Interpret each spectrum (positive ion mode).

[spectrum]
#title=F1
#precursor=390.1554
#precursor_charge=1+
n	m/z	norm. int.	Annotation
1	214.086	100	C13H12NO2+
2	225.079	4
3	226.086	15	C14H12NO2+
4	228.102	4	C14H14NO2+
5	229.110	18	C14H15NO2+•
6	252.065	26
7	254.118	3
8	270.076	19	C15H12NO4+
9	284.091	25	C16H14NO4+
10	298.107	13	C17H16NO4+ (loss of C3H8O3)
11	316.116	4
12	358.129	14	C19H20NO6+ (loss of CH4O)
13	390.155	64	C20H24NO7+ precursor
ID: C20H24NO7+; most likely C20H23NO7 as [M+H]+. No structure assigned. Estimated probability 0.75. Eluted at 2.4 min.

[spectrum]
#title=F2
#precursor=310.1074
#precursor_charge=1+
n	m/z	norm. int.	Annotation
1	210.055	3	C13H8NO2+
2	210.092	2	C14H12NO+
3	238.086	31	C15H12NO2+ (loss of C3H4O2)
4	282.076	38	C16H12NO4+ (loss of C2H4)
5	310.107	100	C18H16NO4+ precursor
ID: Tentative composition C18H16NO4+. Estimated probability 0.58. Eluted at 2.6 min.

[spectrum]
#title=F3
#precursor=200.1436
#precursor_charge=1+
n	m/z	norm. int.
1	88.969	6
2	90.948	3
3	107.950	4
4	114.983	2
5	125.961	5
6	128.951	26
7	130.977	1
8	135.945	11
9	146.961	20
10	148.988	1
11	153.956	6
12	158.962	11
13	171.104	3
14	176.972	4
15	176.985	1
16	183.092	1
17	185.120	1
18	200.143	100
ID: Likely inorganic or metal-containing ion. Estimated probability 0.80. Eluted at 2.3 min.

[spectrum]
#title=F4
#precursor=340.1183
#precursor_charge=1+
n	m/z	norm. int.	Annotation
1	182.060	6	C12H8NO+
2	210.055	10	C13H8NO2+
3	254.045	10	C14H8NO4+ (loss of C5H10O)
4	282.076	83	C16H12NO4+ (loss of C3H6O)
5	300.087	3
6	312.086	12	C17H14NO5+ (loss of C2H4)
7	340.118	100	C19H18NO5+ precursor
ID: Tentative composition C19H18NO5+. Estimated probability 0.73. Eluted at 2.5 min.

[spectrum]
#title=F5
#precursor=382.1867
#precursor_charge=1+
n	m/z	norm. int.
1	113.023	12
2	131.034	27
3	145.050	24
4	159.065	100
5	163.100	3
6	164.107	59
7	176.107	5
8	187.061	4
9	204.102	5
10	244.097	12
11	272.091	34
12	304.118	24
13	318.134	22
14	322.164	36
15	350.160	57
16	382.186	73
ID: Precursor loses CH4O to 350.160, C2H4O2 to 322.164. No confident formula. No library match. Eluted at 2.3 min.

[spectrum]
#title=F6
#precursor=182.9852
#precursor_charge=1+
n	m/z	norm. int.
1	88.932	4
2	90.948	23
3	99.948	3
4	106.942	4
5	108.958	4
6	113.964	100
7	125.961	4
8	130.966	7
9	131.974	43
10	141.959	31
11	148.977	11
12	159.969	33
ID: Likely iron adduct ion: FeC5H7N2O2+. Estimated probability 0.91. Eluted at 2.2 min.

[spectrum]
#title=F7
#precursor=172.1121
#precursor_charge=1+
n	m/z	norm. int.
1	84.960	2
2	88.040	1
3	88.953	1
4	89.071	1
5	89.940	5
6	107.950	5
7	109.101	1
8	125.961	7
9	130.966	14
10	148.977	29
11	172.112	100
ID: Likely inorganic or metal-containing ion. Estimated probability 0.80. Eluted at 2.5 min.

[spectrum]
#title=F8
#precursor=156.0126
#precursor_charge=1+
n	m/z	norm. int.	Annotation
1	80.050	4
2	92.049	42	C6H6N+ (loss of O2S)
3	96.045	5	C5H6NO+ (loss of COS)
4	108.044	100	C6H6NO+ (loss of OS)
5	110.060	23
6	156.012	3	C6H6NO2S+ precursor
ID: C6H6NO2S+; most likely C6H5NO2S as [M+H]+. No structure assigned. Estimated probability 0.82. Eluted at 2.5 min.

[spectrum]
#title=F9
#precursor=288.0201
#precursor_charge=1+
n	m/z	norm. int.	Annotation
1	92.050	4	C6H6N+
2	93.053	6
3	108.044	41	C6H6NO+
4	109.048	42
5	110.060	3
6	132.014	4
7	156.011	82	C6H6NO2S+
8	157.015	100
9	158.007	11
10	159.011	13	C6H7O3S+
11	288.020	35	C10H11ClN3O3S+ precursor
ID: [M+H]+ of C10H10ClN3O3S, probably Cc1onc(NS(=O)(=O)c2ccc(N)cc2)c1Cl. Estimated probability 0.73. Eluted at 2.5 min.
Possible structures for C10H10ClN3O3S [M+H]+ (probability): 0.73 Cc1onc(NS(=O)(=O)c2ccc(N)cc2)c1Cl; 0.27 something else

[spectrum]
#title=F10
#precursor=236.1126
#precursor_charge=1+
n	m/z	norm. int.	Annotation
1	159.065	100	C7H11O4+ (loss of C2H7NO2)
2	201.076	4
ID: [M+NH4]+ of C9H14O6, probably triacetin, CC(=O)OCC(COC(C)=O)OC(C)=O. Estimated probability 0.89. Eluted at 2.5 min.
Possible structures for C9H14O6 [M+NH4]+ (probability): 0.89 triacetin, CC(=O)OCC(COC(C)=O)OC(C)=O; 0.11 something else

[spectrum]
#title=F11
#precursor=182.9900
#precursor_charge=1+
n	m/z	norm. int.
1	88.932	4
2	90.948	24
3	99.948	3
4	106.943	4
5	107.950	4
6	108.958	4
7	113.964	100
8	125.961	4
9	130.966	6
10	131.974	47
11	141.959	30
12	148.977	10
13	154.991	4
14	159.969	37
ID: Likely inorganic or metal-containing ion. Estimated probability 0.80. Eluted at 2.7 min.

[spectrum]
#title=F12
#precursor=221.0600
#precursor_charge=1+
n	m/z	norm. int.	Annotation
1	107.060	2
2	108.068	4	C6H8N2+•
3	185.082	15	C10H9N4+ (loss of HCl)
4	186.090	42	C10H10N4+•
5	221.059	100	C10H10ClN4+ precursor
ID: Tentative composition C10H10ClN4+. This spectrum alone may not be enough to confirm it. Estimated probability 0.69. Eluted at 2.5 min.
Possible structures for C10H9ClN4 [M+H]+ (probability): 0.18 4-N-(6-chloropyridazin-3-yl)benzene-1,4-diamine, Nc1ccc(Nc2ccc(Cl)nn2)cc1; 0.03 4-N-(5-chloropyrimidin-2-yl)benzene-1,4-diamine, Nc1ccc(Nc2ncc(Cl)cn2)cc1; 0.79 something else

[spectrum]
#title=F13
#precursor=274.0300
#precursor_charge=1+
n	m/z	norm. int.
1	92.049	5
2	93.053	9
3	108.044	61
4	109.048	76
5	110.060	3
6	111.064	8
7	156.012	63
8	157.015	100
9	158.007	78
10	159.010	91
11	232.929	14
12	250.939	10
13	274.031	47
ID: Tentative formulas, best first: C12H8N3O3S+ (score 0.23, explains 76%). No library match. Eluted at 2.2 min.

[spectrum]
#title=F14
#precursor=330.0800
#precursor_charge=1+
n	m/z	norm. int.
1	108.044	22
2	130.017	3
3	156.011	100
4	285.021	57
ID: Precursor loses C2H7N to 285.021. Tentative formulas, best first: C17H16NO4S+ (score 0.55, explains 93%). If right, neutral C17H15NO4S, [M+H]+. If C17H16NO4S+: fragments: 285.021 C15H9O4S+, 156.011 C6H6NO2S+, 108.044 C6H6NO+. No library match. Eluted at 2.5 min.

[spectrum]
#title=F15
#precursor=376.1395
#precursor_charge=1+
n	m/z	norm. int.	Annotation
1	198.091	43	C13H12NO+
2	214.086	9	C13H12NO2+
3	226.086	100	C14H12NO2+
4	228.102	5	C14H14NO2+
5	254.081	19	C15H12NO3+
6	300.123	45	C17H18NO4+ (loss of C2H4O3)
7	332.149	27	C18H22NO5+ (loss of CO2)
8	376.140	3	C19H22NO7+ precursor
ID: C19H22NO7+; most likely C19H21NO7 as [M+H]+. No structure assigned. Estimated probability 0.90. Eluted at 2.2 min.

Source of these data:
Instrument: Q Exactive
Study design: Interaction between Pseudomonas chlororaphis PCL1606 and Bacillus amyloliquefaciens FZB42 on King's B agar was studied by metabolomics. Monocultures, co-cultures with wild-type Bacillus and with a glpK mutant (Mut5) were sampled at 24 and 48 h, alongside medium controls.
Preparation in this study: Agar sections of colonies extracted; UHPLC C18 (Kinetex 50x2 mm) with water/acetonitrile formic acid gradient; Q Exactive positive mode DDA MS/MS.
Run details: run type: pooled QC
Project: PCL1606-amyloliquefaciens defin
